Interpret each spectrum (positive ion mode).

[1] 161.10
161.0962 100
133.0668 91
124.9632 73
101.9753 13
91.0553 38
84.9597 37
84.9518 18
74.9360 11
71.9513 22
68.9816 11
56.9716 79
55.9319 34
Reads as inorganic or metal-containing ion. This scan alone may not settle the call. (p = 0.78). RT 3.6 min.

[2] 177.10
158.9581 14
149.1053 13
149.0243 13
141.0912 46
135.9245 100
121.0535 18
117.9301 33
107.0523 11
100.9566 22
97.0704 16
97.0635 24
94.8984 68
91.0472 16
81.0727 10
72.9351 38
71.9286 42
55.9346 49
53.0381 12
Reads as inorganic or metal-containing ion. This scan alone may not settle the call. (p = 0.78). RT 3.6 min.

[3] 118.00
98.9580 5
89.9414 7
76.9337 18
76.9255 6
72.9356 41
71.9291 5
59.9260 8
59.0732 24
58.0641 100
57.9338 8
Reads as inorganic or metal-containing ion. This scan alone may not settle the call. (p = 0.78). RT 3.6 min.

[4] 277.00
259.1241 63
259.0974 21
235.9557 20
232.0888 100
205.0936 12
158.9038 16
Reads as inorganic or metal-containing ion. This scan alone may not settle the call. (p = 0.78). RT 3.6 min.

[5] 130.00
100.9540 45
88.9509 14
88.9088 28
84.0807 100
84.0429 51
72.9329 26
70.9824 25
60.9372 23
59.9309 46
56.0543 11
Reads as inorganic or metal-containing ion. This scan alone may not settle the call. (p = 0.78). RT 3.6 min.

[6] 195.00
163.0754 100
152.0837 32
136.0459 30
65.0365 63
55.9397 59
Reads as inorganic or metal-containing ion. This scan alone may not settle the call. (p = 0.78). RT 3.6 min.

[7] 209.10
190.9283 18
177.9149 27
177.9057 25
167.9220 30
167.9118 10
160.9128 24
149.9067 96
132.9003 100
Reads as inorganic or metal-containing ion. (p = 0.80). RT 3.6 min.

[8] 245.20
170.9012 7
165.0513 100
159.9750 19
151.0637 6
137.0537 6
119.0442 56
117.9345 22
Reads as inorganic or metal-containing ion. This scan alone may not settle the call. (p = 0.78). RT 3.6 min.

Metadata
Species: Mus musculus
Instrument: ABI Sciex 5600 TripleTOF
Sample: genotype: wild type; material: serum; treatment: untreated control; chromatography: Reversed phase; ACQUITY UPLC BEH C18 (100 x 2.1mm,1.7um)
Study: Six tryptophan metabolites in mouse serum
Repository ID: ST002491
